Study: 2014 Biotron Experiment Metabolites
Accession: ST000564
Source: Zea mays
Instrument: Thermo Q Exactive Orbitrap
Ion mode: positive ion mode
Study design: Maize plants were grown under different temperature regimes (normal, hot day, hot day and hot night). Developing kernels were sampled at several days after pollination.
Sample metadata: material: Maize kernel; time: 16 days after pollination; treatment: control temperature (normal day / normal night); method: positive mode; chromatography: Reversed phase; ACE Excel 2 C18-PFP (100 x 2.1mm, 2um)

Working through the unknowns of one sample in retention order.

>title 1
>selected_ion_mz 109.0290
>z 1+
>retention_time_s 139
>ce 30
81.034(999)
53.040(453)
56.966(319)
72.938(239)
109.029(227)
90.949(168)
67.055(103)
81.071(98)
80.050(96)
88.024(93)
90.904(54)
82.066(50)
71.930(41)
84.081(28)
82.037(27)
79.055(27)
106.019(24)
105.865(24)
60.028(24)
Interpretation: Small ions: 81.034 C5H5O+, 53.040 C4H5+.

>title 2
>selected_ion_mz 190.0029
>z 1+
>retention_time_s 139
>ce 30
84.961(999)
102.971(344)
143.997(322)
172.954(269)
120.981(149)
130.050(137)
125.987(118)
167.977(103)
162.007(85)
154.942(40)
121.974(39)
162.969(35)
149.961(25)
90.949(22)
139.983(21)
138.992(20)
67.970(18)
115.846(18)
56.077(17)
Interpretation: Likely inorganic or metal-containing ion. (p = 0.80)

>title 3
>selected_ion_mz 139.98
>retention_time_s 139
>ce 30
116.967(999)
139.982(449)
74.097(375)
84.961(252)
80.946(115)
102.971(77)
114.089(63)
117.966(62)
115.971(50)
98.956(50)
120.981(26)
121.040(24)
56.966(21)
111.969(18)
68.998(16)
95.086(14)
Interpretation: Likely inorganic or metal-containing ion. (p = 0.80) The spectrum may be mixed.

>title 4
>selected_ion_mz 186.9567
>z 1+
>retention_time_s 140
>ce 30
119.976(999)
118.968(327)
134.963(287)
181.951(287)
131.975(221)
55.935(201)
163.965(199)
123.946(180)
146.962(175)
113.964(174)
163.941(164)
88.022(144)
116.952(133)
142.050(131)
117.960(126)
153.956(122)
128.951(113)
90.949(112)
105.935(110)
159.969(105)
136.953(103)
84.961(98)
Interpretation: Likely inorganic or metal-containing ion. (p = 0.80) The spectrum may be mixed.

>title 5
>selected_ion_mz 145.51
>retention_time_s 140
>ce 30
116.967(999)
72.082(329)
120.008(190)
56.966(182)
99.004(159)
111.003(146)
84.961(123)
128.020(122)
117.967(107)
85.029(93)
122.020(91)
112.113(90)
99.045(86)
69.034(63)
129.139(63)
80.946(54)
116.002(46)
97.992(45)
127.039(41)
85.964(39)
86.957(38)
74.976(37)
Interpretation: Unknown.

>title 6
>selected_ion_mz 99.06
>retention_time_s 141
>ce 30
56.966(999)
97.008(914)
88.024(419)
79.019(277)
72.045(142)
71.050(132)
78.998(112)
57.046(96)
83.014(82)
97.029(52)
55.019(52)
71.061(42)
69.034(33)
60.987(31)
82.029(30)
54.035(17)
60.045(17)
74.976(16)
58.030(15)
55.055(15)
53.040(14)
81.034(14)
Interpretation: Unknown.

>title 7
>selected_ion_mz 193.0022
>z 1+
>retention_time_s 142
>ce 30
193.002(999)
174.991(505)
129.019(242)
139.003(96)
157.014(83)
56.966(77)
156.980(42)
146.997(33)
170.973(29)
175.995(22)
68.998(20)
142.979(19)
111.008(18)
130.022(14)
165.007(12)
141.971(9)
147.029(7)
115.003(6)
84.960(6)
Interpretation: Likely calcium adduct ion: CaC5H8NO3Na+. (p = 0.65)

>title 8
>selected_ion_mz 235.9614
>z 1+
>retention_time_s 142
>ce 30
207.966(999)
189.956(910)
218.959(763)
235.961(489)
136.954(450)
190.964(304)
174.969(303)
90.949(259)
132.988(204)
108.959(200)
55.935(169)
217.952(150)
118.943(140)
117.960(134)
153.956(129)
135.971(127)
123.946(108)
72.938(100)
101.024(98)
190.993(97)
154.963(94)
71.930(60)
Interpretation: Likely inorganic or metal-containing ion. (p = 0.80)

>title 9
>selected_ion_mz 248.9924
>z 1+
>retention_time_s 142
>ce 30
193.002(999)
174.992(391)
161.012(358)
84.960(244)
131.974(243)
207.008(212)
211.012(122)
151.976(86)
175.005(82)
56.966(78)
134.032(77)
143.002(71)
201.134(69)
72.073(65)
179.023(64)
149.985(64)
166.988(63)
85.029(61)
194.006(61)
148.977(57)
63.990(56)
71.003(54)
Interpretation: Small ions: 85.029 C4H5O2+.

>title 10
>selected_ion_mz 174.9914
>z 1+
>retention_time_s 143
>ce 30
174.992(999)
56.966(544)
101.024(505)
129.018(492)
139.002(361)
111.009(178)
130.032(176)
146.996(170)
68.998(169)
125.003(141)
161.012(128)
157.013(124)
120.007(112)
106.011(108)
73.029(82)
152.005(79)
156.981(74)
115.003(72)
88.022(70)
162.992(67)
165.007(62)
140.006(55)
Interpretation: Small ions: 111.009 C5H3O3+.

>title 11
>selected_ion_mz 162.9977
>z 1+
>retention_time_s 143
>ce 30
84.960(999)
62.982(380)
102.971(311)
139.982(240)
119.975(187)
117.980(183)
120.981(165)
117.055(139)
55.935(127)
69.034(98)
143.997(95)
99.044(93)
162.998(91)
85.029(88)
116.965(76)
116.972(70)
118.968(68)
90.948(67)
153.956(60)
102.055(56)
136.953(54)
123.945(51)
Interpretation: Likely inorganic or metal-containing ion. (p = 0.80)

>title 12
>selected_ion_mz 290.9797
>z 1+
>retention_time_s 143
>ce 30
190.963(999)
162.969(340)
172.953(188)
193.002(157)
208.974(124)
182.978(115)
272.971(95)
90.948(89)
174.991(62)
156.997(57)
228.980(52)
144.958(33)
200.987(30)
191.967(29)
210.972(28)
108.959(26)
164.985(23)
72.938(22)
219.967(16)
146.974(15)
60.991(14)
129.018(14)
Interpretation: Likely inorganic or metal-containing ion. (p = 0.80)

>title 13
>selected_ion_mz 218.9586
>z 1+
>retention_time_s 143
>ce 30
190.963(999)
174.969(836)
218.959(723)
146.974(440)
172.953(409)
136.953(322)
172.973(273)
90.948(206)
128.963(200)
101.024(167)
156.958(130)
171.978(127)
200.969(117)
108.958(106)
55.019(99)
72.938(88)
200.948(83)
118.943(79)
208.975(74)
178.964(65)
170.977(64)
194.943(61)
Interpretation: Likely inorganic or metal-containing ion. (p = 0.80)

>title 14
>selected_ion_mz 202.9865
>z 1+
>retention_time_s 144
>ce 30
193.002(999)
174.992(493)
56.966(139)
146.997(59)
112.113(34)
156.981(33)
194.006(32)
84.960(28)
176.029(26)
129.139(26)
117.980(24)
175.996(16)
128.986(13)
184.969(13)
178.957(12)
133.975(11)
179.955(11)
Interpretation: Likely metal adduct ion. (p = 0.55)

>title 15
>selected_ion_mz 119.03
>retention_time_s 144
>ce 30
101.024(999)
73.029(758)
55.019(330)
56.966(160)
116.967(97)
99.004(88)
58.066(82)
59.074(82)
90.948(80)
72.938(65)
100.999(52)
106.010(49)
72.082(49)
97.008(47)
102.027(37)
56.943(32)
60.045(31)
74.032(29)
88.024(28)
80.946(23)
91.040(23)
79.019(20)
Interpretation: Small ions: 55.019 C3H3O+.
